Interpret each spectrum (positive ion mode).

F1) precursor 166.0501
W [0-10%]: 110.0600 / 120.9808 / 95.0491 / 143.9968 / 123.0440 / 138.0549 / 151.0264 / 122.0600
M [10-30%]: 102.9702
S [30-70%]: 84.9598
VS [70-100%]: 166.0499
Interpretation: Probably not a sample metabolite as such: calcium adduct ion, CaC2H12N3O3+. (p = 0.59). Eluted at 4.6 min.

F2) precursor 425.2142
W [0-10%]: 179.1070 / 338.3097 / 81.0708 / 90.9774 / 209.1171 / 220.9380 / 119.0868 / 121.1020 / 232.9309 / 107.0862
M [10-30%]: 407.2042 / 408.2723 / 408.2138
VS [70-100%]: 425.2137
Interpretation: Best ion formula, uncertain: C20H34NaO8+. (p = 0.59). Eluted at 4.3 min.
Fragment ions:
m/z 81.0708 C6H9+
m/z 107.0862 C8H11+
m/z 121.1020 C9H13+
m/z 179.1070 C11H15O2+
m/z 209.1171 C12H17O3+
m/z 407.2042 C20H32NaO7+ (loss of H2O)
m/z 408.2138 C20H33NaO7+•
m/z 425.2137 C20H34NaO8+ (precursor)

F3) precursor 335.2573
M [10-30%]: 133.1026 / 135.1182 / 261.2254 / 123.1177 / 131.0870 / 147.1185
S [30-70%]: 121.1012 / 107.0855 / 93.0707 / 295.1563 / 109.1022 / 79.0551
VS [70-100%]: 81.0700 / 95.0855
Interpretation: Tentative formulas, best first: C21H35O3+, score 0.70. If C21H35O3+: assigned ions: 123.1177 C9H15+, 121.1012 C9H13+, 109.1022 C8H13+, 107.0855 C8H11+, 95.0855 C7H11+, 93.0707 C7H9+, 81.0700 C6H9+, 79.0551 C6H7+. Eluted at 4.4 min.

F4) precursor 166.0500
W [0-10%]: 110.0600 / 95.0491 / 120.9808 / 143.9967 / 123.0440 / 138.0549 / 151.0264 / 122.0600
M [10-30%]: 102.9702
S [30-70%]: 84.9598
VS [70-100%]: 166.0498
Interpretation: Probably not a sample metabolite as such: calcium adduct ion, CaC2H12N3O3+. (p = 0.59). Eluted at 4.7 min.

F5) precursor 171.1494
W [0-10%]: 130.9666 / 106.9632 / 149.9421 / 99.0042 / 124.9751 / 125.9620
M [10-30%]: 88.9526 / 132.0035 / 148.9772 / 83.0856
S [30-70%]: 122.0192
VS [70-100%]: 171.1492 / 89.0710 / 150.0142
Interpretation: Best ion formula, uncertain: C9H19N2O+. The call may need more than this one scan. Eluted at 4.5 min.

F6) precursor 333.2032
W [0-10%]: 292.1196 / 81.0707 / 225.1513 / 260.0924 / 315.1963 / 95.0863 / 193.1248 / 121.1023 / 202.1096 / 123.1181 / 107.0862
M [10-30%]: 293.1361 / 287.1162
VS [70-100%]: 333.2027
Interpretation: Best ion formula, uncertain: C18H30NaO4+. A better scan would help confirm this. Eluted at 4.6 min.

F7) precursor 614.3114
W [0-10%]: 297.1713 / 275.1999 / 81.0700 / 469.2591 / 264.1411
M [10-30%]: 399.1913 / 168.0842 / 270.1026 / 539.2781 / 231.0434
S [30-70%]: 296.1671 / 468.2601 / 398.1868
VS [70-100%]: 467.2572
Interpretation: Ion C29H48N3O9S+, likely [M+H]+ of C29H47N3O9S; structure open. Likely class: Carboxylic acids and derivatives. This ion alone may not settle the call. (p = 0.79). Eluted at 4.4 min.
Fragment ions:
m/z 81.0700 C6H9+
m/z 168.0842 C9H14NS+
m/z 264.1411 C15H22NOS+
m/z 270.1026 C18H12N3+
m/z 275.1999 C18H27O2+
m/z 296.1671 C16H26NO2S+
m/z 467.2572 C24H39N2O5S+
m/z 539.2781 C27H43N2O7S+ (loss of C2H5NO2)

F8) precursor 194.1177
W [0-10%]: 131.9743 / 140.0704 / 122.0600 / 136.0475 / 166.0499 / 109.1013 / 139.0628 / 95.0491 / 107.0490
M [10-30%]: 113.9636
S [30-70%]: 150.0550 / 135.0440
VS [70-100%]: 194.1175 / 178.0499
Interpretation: Ion C11H16NO2+, likely [M+H]+ of C11H15NO2; structure open. (p = 0.72). Eluted at 4.6 min.
Fragment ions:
m/z 95.0491 C6H7O+ (loss of C5H9NO)
m/z 107.0490 C7H7O+ (loss of C4H9NO)
m/z 109.1013 C8H13+ (loss of C3H3NO2)
m/z 122.0600 C7H8NO+ (loss of C4H8O)
m/z 135.0440 C8H7O2+ (loss of C3H9N)
m/z 140.0704 C7H10NO2+ (loss of C4H6)
m/z 150.0550 C8H8NO2+ (loss of C3H8)
m/z 194.1175 C11H16NO2+ (precursor)

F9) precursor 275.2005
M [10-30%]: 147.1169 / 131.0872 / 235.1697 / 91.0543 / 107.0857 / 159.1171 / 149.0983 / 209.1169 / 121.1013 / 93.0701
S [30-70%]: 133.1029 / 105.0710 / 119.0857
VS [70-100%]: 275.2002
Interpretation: Composition C18H27O2+; not identified further. Likely class: Fatty Acyls. May be an in-source fragment. (p = 1.00). Eluted at 4.6 min.
Fragment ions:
m/z 91.0543 C7H7+
m/z 93.0701 C7H9+
m/z 107.0857 C8H11+
m/z 119.0857 C9H11+
m/z 121.1013 C9H13+
m/z 147.1169 C11H15+
m/z 159.1171 C12H15+
m/z 235.1697 C15H23O2+ (loss of C3H4)
m/z 275.2002 C18H27O2+ (precursor)

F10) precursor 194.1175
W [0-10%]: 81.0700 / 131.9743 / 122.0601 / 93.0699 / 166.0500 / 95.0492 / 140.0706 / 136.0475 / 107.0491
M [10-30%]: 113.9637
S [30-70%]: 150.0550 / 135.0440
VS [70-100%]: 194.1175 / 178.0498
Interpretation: Composition C11H16NO2+; not identified further. (p = 0.97). Eluted at 4.7 min.
Fragment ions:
m/z 81.0700 C6H9+
m/z 93.0699 C7H9+
m/z 95.0492 C6H7O+ (loss of C5H9NO)
m/z 107.0491 C7H7O+ (loss of C4H9NO)
m/z 122.0601 C7H8NO+ (loss of C4H8O)
m/z 135.0440 C8H7O2+ (loss of C3H9N)
m/z 140.0706 C7H10NO2+ (loss of C4H6)
m/z 150.0550 C8H8NO2+ (loss of C3H8)
m/z 194.1175 C11H16NO2+ (precursor)

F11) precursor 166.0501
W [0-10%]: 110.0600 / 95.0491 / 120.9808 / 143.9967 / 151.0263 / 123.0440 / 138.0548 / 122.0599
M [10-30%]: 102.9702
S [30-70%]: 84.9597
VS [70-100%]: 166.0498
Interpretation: Probably not a sample metabolite as such: calcium adduct ion, CaC2H12N3O3+. (p = 0.59). Eluted at 4.3 min.

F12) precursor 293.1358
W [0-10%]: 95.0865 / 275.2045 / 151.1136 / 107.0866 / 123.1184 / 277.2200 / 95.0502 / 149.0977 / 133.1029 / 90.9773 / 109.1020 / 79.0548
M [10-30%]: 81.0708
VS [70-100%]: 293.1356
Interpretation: Best ion formula, uncertain: C14H22NaO5+. A better scan would help confirm this. Eluted at 4.3 min.

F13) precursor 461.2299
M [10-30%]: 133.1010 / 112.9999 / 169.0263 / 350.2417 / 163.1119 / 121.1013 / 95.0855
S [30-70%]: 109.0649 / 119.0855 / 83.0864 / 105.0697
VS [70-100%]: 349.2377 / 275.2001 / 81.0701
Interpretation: By mass alone: 133.1010 C10H13+, 121.1013 C9H13+, 119.0855 C9H11+, 105.0697 C8H9+, 95.0855 C7H11+, 83.0864 C6H11+, 81.0701 C6H9+. Eluted at 4.3 min.

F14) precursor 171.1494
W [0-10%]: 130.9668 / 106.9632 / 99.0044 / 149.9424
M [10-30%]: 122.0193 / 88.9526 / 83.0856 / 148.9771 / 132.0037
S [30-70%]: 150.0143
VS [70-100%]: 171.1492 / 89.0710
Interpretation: Best ion formula, uncertain: C9H19N2O+. The call may need more than this one scan. Eluted at 4.6 min.

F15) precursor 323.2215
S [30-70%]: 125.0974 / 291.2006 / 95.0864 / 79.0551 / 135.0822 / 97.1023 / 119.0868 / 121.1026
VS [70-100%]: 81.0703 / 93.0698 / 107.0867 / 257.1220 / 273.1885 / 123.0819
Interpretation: Composition C19H31O4+; not identified further. A better scan would help confirm this. Eluted at 4.5 min.

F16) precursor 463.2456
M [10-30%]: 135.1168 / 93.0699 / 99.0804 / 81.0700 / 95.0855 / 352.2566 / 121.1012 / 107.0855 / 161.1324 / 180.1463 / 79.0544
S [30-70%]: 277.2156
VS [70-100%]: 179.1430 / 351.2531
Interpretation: By mass alone: 161.1324 C12H17+, 135.1168 C10H15+, 121.1012 C9H13+, 107.0855 C8H11+, 95.0855 C7H11+, 93.0699 C7H9+, 81.0700 C6H9+, 79.0544 C6H7+. Eluted at 4.5 min.

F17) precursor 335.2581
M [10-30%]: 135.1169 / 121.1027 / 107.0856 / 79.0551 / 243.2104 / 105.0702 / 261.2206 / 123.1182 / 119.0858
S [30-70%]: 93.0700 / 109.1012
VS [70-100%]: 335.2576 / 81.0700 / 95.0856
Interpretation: Tentatively the lipid MG 18:3 (C21H36O4, [M+H-H2O]+). (p = 0.69). Eluted at 4.5 min.
Fragment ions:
m/z 79.0551 C6H7+
m/z 81.0700 C6H9+
m/z 93.0700 C7H9+
m/z 95.0856 C7H11+
m/z 105.0702 C8H9+
m/z 107.0856 C8H11+
m/z 109.1012 C8H13+
m/z 119.0858 C9H11+
m/z 135.1169 C10H15+
m/z 243.2104 C18H27+ (loss of C3H8O3)
m/z 261.2206 C18H29O+ (loss of C3H6O2)
m/z 335.2576 C21H35O3+ (precursor)

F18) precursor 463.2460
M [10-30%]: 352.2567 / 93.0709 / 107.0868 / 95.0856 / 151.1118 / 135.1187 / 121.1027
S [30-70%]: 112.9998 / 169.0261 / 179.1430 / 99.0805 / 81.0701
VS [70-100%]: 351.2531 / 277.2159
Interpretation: By mass alone: 95.0856 C7H11+, 93.0709 C7H9+, 81.0701 C6H9+. Eluted at 4.6 min.

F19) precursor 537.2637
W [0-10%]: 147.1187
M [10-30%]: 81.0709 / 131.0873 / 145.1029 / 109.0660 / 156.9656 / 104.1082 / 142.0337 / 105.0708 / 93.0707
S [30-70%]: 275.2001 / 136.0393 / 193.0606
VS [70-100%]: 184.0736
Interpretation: By mass alone: 105.0708 C8H9+, 93.0707 C7H9+. Eluted at 4.5 min.

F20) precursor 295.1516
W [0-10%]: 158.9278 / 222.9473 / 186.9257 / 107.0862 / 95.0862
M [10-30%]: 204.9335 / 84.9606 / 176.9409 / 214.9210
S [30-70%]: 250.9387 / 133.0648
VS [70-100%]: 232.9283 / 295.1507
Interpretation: Ion C14H24NaO5+, likely [M+Na]+ of C14H24O5; structure open. Much of the strong signal is not assigned to this ion. Eluted at 4.5 min.

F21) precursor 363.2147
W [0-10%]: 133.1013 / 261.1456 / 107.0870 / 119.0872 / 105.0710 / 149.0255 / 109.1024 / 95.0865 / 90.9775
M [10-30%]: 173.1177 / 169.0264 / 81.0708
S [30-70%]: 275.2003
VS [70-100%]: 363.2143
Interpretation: Ion C19H32NaO5+, likely [M+Na]+ of C19H32O5; structure open. A better scan would help confirm this. (p = 0.85). Eluted at 4.5 min.
Fragment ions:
m/z 81.0708 C6H9+
m/z 95.0865 C7H11+
m/z 133.1013 C10H13+
m/z 173.1177 C9H17O3+
m/z 261.1456 C14H22NaO3+
m/z 275.2003 C18H27O2+ (loss of CH5NaO3)
m/z 363.2143 C19H32NaO5+ (precursor)

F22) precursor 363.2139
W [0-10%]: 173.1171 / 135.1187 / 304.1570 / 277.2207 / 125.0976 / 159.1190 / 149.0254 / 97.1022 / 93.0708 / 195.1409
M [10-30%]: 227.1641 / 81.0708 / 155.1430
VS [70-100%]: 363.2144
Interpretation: Best ion formula, uncertain: C19H32NaO5+. This ion alone may not settle the call. Eluted at 4.4 min.

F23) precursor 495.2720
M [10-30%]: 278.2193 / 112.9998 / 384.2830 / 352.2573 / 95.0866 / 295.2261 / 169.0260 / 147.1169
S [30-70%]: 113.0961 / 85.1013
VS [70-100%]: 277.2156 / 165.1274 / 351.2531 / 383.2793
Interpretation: By mass alone: 147.1169 C11H15+, 85.1013 C6H13+. Eluted at 4.5 min.

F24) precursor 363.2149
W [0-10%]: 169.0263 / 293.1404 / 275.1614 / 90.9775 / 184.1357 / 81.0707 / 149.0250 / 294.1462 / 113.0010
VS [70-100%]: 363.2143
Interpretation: Best ion formula, uncertain: C19H32NaO5+. A better scan would help confirm this. Eluted at 4.6 min.

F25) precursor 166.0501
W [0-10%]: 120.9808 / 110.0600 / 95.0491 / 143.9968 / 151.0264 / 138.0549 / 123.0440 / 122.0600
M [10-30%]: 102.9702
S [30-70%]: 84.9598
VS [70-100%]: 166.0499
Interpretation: Probably not a sample metabolite as such: calcium adduct ion, CaC2H12N3O3+. (p = 0.59). Eluted at 4.5 min.

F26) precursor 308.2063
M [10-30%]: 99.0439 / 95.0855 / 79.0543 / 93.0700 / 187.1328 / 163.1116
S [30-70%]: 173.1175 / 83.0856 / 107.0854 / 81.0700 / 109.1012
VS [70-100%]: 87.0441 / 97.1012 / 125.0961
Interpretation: Tentative formulas, best first: C14H30NO6+, score 0.58. If right, neutral C14H26O6, [M+NH4]+. If C14H30NO6+: assigned ions: 187.1328 C10H19O3+, 173.1175 C9H17O3+, 163.1116 C11H15O+, 125.0961 C8H13O+, 109.1012 C8H13+, 107.0854 C8H11+, 99.0439 C5H7O2+, 97.1012 C7H13+, 95.0855 C7H11+, 93.0700 C7H9+, 87.0441 C4H7O2+, 83.0856 C6H11+, 81.0700 C6H9+, 79.0543 C6H7+. Eluted at 4.3 min.

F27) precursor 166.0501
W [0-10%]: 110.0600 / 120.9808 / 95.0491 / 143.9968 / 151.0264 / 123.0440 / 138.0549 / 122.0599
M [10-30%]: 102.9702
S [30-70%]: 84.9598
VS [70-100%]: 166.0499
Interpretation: Probably not a sample metabolite as such: calcium adduct ion, CaC2H12N3O3+. (p = 0.59). Eluted at 4.4 min.

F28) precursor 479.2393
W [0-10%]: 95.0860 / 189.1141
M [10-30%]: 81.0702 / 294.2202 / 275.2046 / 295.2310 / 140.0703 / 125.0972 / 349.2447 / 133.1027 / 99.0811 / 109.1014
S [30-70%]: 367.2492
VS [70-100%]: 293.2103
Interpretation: By mass alone: 109.1014 C8H13+, 99.0811 C6H11O+, 95.0860 C7H11+, 81.0702 C6H9+. Eluted at 4.3 min.

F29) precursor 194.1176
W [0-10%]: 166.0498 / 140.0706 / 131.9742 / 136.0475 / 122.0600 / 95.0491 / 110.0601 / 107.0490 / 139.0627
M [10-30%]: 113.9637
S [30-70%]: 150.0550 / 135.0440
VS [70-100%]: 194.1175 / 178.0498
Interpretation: Ion C11H16NO2+, likely [M+H]+ of C11H15NO2; structure open. (p = 0.72). Eluted at 4.4 min.
Fragment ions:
m/z 95.0491 C6H7O+ (loss of C5H9NO)
m/z 107.0490 C7H7O+ (loss of C4H9NO)
m/z 110.0601 C6H8NO+ (loss of C5H8O)
m/z 122.0600 C7H8NO+ (loss of C4H8O)
m/z 135.0440 C8H7O2+ (loss of C3H9N)
m/z 140.0706 C7H10NO2+ (loss of C4H6)
m/z 150.0550 C8H8NO2+ (loss of C3H8)
m/z 194.1175 C11H16NO2+ (precursor)

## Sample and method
Sample origin: Zea mays
Instrument: Q-Exactive
Preparation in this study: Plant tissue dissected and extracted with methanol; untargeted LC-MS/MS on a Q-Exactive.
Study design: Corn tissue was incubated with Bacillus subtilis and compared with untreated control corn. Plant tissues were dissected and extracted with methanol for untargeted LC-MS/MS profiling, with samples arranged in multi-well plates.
Treatment: untreated control
Extract: methanol
Material: corn plant tissue
Project: Corn-Bacillus Interaction V
Repository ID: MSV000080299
